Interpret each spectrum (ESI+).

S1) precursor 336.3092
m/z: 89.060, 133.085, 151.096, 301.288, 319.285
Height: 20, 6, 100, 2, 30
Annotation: Tentatively Triethylene Glycol Monododecyl Ether, CCCCCCCCCCCCOCCOCCOCCO or a related isomer (C18H38O4, [M+NH4]+). Class: Organooxygen compounds. Eluted at 1.9 min.
Candidates for C18H38O4 [M+NH4]+, with the chance of each: 70% Triethylene Glycol Monododecyl Ether, CCCCCCCCCCCCOCCOCCOCCO; 6% 2-[2-[2-(10-methylundecoxy)ethoxy]ethoxy]ethanol, CC(C)CCCCCCCCCOCCOCCOCCO; 5% 2-[2-[2-(3-methylundecoxy)ethoxy]ethoxy]ethanol, CCCCCCCCC(C)CCOCCOCCOCCO; 4% 2-[2-[2-(9-methylundecoxy)ethoxy]ethoxy]ethanol, CCC(C)CCCCCCCCOCCOCCOCCO; 3% 2-[2-[2-(5-methylundecoxy)ethoxy]ethoxy]ethanol, CCCCCCC(C)CCCCOCCOCCOCCO; 12% something else

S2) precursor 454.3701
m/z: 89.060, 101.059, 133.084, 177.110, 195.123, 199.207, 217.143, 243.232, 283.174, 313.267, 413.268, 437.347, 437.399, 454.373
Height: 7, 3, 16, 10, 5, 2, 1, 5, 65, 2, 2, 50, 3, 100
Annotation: Tentatively CCCCCCCCCCCOCCOCCOCCOCCOCCOCCO or a related isomer (C23H48O7, [M+NH4]+). Class: Organooxygen compounds. Eluted at 1.4 min.
Candidates for C23H48O7 [M+NH4]+, with the chance of each: 39% CCCCCCCCCCCOCCOCCOCCOCCOCCOCCO; 3% CCCCCCCCCC(C)OCCOCCOCCOCCOCCOCCO (in silico); 58% something else

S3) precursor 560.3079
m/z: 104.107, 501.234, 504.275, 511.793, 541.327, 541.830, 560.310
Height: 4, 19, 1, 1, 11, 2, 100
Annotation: Mass differences fit C3H9N to 501.234. Best ion formula, uncertain: C26H52KNO7P+. A better scan would help confirm this. Eluted at 1.8 min.

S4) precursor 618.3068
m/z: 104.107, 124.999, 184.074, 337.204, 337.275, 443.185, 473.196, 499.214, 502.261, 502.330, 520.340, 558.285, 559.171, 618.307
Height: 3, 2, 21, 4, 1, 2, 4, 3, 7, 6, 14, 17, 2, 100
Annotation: Mass differences fit C2H4O2 to 558.285. Fragments with one fitting formula: 104.107 C5H14NO+. No confident formula. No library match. Eluted at 1.4 min.

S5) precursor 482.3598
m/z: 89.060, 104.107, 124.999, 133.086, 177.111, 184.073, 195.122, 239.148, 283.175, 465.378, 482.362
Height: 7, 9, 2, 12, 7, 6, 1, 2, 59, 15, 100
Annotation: Best ion formula, uncertain: C24H53NO6P+. Eluted at 2.0 min.

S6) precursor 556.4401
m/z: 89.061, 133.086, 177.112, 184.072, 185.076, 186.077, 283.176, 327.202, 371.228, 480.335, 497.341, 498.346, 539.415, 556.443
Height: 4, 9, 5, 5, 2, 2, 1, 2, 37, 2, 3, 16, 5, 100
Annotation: Mass differences fit NH3 to 539.415. Tentatively Octaethylene glycol monododecyl ether, CCCCCCCCCCCCOCCOCCOCCOCCOCCOCCOCCOCCO or a related isomer (C28H58O9, [M+NH4]+). Class: Organooxygen compounds. Eluted at 1.6 min.
Candidates for C28H58O9 [M+NH4]+, with the chance of each: 57% Octaethylene glycol monododecyl ether, CCCCCCCCCCCCOCCOCCOCCOCCOCCOCCOCCOCCO; 3% CCCCCCCCCCC(C)OCCOCCOCCOCCOCCOCCOCCOCCO (in silico); 40% something else

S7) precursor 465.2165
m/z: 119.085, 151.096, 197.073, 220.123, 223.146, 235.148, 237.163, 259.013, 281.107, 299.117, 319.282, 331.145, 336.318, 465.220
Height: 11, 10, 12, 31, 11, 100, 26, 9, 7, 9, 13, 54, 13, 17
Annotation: Fragments with one fitting formula: 119.085 C9H11+. No confident formula. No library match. Eluted at 1.9 min.

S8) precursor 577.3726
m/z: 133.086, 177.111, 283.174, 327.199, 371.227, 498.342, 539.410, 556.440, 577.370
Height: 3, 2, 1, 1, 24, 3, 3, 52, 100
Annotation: Best ion formula, uncertain: C28H58KO9+. Another ion of the same compound would help confirm this. Eluted at 1.6 min.

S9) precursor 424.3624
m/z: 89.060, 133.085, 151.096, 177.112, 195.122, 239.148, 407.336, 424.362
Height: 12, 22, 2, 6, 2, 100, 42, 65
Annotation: Mass differences fit NH3 to 407.336. Likely Laureth-5, CCCCCCCCCCCCOCCOCCOCCOCCOCCO or a close isomer (C22H46O6, [M+NH4]+). Eluted at 1.8 min.
Candidates for C22H46O6 [M+NH4]+, with the chance of each: 78% Laureth-5, CCCCCCCCCCCCOCCOCCOCCOCCOCCO; 4% CCCCCCCCCCC(C)OCCOCCOCCOCCOCCO; 18% something else

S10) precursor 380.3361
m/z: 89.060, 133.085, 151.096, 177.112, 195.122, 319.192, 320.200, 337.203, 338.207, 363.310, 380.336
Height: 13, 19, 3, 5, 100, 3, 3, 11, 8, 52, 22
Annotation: Mass differences fit NH3 to 363.310. Likely 3,6,9,12-Tetraoxatetracosan-1-ol, CCCCCCCCCCCCOCCOCCOCCOCCO or a close isomer (C20H42O5, [M+NH4]+). Class: Organooxygen compounds. Eluted at 1.9 min.
Candidates for C20H42O5 [M+NH4]+, with the chance of each: 79% 3,6,9,12-Tetraoxatetracosan-1-ol, CCCCCCCCCCCCOCCOCCOCCOCCO; 4% 2-[2-[2-[2-(3-methylundecoxy)ethoxy]ethoxy]ethoxy]ethanol, CCCCCCCCC(C)CCOCCOCCOCCOCCO; 17% something else

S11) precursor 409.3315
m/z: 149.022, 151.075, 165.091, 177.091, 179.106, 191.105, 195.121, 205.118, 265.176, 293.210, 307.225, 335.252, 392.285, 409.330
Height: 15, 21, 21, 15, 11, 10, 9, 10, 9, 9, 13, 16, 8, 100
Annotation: No confident formula. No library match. Eluted at 2.0 min.

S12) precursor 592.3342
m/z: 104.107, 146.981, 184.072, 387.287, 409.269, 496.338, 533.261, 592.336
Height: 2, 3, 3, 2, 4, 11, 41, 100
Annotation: Mass differences fit C3H9N to 533.261. A weak lead: LPC 22:5, C30H52NO7P, [M+Na]+. Eluted at 1.5 min.

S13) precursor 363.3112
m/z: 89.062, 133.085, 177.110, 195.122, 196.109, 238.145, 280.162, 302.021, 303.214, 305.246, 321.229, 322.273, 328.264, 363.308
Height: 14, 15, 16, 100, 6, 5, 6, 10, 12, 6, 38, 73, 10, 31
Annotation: Ion formula C20H43O5+; adduct and structure open. A better scan would help confirm this. Eluted at 1.8 min.

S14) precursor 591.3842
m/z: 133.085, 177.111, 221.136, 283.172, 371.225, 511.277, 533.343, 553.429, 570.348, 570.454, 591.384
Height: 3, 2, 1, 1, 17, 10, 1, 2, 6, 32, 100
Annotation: Best ion formula, uncertain: C29H60KO9+. Another ion of the same compound would help confirm this. Eluted at 2.0 min.

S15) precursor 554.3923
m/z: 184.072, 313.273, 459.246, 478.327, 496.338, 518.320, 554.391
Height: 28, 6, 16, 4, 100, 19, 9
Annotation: Best ion formula, uncertain: C26H57N3O7P+. A better scan would help confirm this. Eluted at 1.5 min.

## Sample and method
Run type: pooled QC
Project: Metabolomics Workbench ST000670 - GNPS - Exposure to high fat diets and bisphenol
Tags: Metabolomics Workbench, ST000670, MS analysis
